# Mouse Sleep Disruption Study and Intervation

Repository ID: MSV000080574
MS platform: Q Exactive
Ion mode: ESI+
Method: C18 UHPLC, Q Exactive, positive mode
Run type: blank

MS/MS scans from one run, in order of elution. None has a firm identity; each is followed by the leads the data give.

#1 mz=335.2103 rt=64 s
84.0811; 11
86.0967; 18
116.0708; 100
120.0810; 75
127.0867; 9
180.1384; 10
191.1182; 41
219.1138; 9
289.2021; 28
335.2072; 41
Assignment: Low-mass fragments fit 120.0810 C8H10N+, 116.0708 C5H10NO2+, 86.0967 C5H12N+, 84.0811 C5H10N+. Commonly read as 120.0810 (phenylalanine immonium), 86.0967 (leucine or isoleucine immonium), though other structures fit.

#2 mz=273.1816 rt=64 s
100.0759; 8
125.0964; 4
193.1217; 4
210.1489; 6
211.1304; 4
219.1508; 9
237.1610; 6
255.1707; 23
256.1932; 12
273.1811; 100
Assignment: Losses from the precursor: H2O to 255.1707, 2 H2O to 237.1610, 3 H2O to 219.1508.

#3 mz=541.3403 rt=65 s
84.0810; 17 (C5H10N+)
86.0967; 26 (C5H12N+)
112.1122; 21 (C7H14N+)
116.0708; 27 (C5H10NO2+)
120.0809; 19 (C8H10N+)
129.1387; 23 (C7H17N2+)
191.0704; 65 (C11H11O3+)
204.0443; 37
279.0910; 100 (C20H11N2+)
541.3391; 90 (precursor)
Assignment: Ion formula probably C30H45N4O5+. A better scan would help confirm this. Estimated probability 0.73.

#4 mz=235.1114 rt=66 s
86.0967; 19 (C5H12N+ loss of C4H7NO3S)
102.0373; 24 (C4H8NS+ loss of C5H11NO3)
116.0708; 25 (C5H10NO2+ loss of C4H9NOS)
131.0642; 23 (C5H11N2S+ loss of C4H8O3)
149.0745; 85 (C5H13N2OS+ loss of C4H6O2)
158.0814; 100 (C7H12NO3+ loss of C2H7NS)
181.0865; 26
199.0968; 20
217.0613; 46
235.1115; 97 (precursor)
Assignment: Likely formula C9H18N2O3S ([M+H]+, ion C9H19N2O3S+). Class: Carboxylic acids and derivatives. Estimated probability 0.87.

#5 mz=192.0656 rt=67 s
146.0602; 100 (C9H8NO+ loss of CH2O2)
147.0636; 11
174.0552; 10 (C10H8NO2+ loss of H2O)
192.0655; 2 (precursor)
Assignment: Likely (2-oxo-2,3-dihydro-1H-indol-3-yl)acetic acid, O=C(O)CC1C(O)=Nc2ccccc21 (C10H9NO3, [M+H]+). Class: Indoles and derivatives. Estimated probability 0.78.
Possible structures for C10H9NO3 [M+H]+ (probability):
78% (2-oxo-2,3-dihydro-1H-indol-3-yl)acetic acid, O=C(O)CC1C(O)=Nc2ccccc21
3% 4-hydroxy-1,2-dihydroquinoline-2-carboxylic acid, O=C(O)C1C=C(O)c2ccccc2N1
19% not listed

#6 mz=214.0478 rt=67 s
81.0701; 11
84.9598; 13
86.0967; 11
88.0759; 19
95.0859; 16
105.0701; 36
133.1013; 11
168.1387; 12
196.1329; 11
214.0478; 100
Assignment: Ion formula C10H9NNaO3+; adduct and structure open. Another ion of the same compound would help confirm this.

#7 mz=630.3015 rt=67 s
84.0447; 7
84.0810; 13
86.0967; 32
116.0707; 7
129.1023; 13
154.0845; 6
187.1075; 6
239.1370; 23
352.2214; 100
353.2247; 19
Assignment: Low-mass fragments fit 116.0707 C5H10NO2+, 86.0967 C5H12N+, 84.0810 C5H10N+, 84.0447 C4H6NO+. Commonly read as 86.0967 (leucine or isoleucine immonium), though other structures fit.

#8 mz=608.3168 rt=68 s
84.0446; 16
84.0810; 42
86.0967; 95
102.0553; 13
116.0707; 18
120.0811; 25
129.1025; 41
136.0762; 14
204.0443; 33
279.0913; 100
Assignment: Low-mass fragments fit 120.0811 C8H10N+, 116.0707 C5H10NO2+, 102.0553 C4H8NO2+, 86.0967 C5H12N+, 84.0810 C5H10N+, 84.0446 C4H6NO+. Commonly read as 120.0811 (phenylalanine immonium), 86.0967 (leucine or isoleucine immonium), 84.0810 (lysine or pipecolate immonium), though other structures fit.

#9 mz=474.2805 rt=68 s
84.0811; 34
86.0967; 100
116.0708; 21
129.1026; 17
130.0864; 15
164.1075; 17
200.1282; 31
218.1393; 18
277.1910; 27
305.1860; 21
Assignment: Tentative formulas, best first: C22H40N3O8+, score 0.11. Low-mass fragments fit 116.0708 C5H10NO2+, 86.0967 C5H12N+, 84.0811 C5H10N+. Commonly read as 86.0967 (leucine or isoleucine immonium), 84.0811 (lysine or pipecolate immonium), though other structures fit.

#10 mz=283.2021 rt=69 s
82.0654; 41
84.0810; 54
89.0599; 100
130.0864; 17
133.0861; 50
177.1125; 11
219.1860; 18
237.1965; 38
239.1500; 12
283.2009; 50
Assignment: Tentative formulas, best first: C15H27N2O3+, score 0.79. The first would be C15H26N2O3 as [M+H]+. Under C15H27N2O3+: fragments: 237.1965 C14H25N2O+, 219.1860 C14H23N2+, 130.0864 C6H12NO2+, 84.0810 C5H10N+, 82.0654 C5H8N+. Losses from the precursor: CH2O2 to 237.1965, CH2O2 + H2O to 219.1860.

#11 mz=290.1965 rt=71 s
81.0702; 27 (C6H9+)
84.0811; 25 (C5H10N+)
85.0650; 27 (C5H9O+)
95.0856; 29 (C7H11+ loss of C7H17NO5)
121.1016; 28 (C9H13+ loss of C5H15NO5)
159.1173; 25 (C12H15+ loss of C2H13NO5)
201.1280; 26 (C14H17O+ loss of H11NO4)
219.1381; 73 (C14H19O2+ loss of H9NO3)
237.1487; 100 (C14H21O3+ loss of 2 H2O + NH3)
255.1592; 42 (C14H23O4+ loss of H2O + NH3)
Assignment: Ion formula probably C14H28NO5+. Estimated probability 0.81.

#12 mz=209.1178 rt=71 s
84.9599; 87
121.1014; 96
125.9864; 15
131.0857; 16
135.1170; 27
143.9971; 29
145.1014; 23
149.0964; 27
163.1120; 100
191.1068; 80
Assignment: Losses from the precursor: H2O to 191.1068, CH2O2 to 163.1120, C2H4O2 to 149.0964, C2H2O3 to 135.1170. Low-mass fragments fit 145.1014 C11H13+, 135.1170 C10H15+, 131.0857 C10H11+, 121.1014 C9H13+.

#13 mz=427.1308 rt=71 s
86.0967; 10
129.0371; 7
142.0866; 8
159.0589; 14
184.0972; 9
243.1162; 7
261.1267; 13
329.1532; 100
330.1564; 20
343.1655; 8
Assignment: Losses from the precursor: H3PO4 to 329.1532. Low-mass fragments fit 86.0967 C5H12N+.

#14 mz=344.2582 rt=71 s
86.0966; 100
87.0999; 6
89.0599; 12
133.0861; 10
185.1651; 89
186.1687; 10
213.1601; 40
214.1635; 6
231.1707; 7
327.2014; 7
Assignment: Low-mass fragments fit 89.0599 C4H9O2+, 86.0966 C5H12N+. Commonly read as 86.0966 (leucine or isoleucine immonium), though other structures fit.

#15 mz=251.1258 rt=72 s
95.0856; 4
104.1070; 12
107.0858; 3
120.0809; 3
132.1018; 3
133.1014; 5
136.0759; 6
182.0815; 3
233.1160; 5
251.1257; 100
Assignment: Losses from the precursor: H2O to 233.1160. Low-mass fragments fit 120.0809 C8H10N+, 107.0858 C8H11+, 104.1070 C5H14NO+, 95.0856 C7H11+. Commonly read as 120.0809 (phenylalanine immonium), 104.1070 (choline), though other structures fit.
